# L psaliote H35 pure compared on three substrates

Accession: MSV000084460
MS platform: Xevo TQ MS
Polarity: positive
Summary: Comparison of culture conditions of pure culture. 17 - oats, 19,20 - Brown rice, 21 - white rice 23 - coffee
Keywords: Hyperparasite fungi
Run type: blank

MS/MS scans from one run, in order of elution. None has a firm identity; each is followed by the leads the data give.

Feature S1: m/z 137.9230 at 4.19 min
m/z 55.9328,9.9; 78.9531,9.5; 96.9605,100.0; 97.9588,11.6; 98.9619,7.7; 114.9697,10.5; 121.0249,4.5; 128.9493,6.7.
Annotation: Reads as inorganic or metal-containing ion. Confidence 0.80.

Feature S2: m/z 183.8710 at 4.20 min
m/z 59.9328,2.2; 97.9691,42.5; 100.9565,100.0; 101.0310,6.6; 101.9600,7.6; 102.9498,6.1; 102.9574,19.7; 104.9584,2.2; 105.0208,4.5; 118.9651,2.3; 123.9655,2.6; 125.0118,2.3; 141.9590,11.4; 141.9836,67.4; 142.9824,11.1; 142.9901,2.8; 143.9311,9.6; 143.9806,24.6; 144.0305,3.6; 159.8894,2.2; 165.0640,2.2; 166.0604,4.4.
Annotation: Reads as inorganic or metal-containing ion. Confidence 0.80.

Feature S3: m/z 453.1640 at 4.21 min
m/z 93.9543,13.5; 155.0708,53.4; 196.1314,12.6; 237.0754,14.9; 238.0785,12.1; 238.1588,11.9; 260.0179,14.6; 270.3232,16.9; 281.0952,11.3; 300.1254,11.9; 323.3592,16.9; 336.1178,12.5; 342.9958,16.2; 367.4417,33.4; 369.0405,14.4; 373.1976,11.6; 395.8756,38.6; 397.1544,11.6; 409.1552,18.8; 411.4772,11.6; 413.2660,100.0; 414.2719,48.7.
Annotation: Mass differences fit HPO3 to 373.1976.

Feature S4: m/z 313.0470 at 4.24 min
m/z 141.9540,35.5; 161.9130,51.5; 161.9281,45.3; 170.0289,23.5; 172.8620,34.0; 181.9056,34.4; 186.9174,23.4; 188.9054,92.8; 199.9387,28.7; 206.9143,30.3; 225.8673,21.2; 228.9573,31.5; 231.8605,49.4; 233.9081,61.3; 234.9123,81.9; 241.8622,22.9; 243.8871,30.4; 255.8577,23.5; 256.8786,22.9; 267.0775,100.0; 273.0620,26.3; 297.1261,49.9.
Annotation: Reads as inorganic or metal-containing ion. Confidence 0.65.

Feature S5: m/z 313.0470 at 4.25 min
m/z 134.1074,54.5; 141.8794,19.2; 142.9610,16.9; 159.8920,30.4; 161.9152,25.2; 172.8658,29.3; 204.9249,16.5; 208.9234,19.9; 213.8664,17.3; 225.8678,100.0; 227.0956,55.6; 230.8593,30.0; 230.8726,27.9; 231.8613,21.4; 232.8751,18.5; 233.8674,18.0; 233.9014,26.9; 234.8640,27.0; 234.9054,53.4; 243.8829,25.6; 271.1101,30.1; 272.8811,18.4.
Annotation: Reads as inorganic or metal-containing ion. Confidence 0.65.

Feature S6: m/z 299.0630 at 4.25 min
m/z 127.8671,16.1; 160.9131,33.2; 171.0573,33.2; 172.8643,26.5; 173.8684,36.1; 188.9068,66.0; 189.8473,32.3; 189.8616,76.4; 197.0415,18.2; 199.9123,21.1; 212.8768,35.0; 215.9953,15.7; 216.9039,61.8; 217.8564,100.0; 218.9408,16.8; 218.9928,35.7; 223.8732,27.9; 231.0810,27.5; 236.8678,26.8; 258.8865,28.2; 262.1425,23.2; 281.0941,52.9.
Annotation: Reads as inorganic or metal-containing ion. Confidence 0.65.

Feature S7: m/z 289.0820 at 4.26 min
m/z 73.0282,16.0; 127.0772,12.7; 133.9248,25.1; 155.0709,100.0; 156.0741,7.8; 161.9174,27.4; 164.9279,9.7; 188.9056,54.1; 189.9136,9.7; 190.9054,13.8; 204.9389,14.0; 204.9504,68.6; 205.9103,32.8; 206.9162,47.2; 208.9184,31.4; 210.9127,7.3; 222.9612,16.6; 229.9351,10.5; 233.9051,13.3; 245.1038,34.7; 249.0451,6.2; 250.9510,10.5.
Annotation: Reads as inorganic or metal-containing ion. Confidence 0.80.

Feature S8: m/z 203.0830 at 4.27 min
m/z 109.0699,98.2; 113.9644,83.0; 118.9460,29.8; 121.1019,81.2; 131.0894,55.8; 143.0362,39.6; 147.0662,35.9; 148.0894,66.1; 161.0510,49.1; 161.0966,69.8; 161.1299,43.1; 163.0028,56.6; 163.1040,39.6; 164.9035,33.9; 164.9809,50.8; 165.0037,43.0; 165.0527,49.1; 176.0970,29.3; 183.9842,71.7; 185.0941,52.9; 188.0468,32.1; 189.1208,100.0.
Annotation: No confident match or formula.
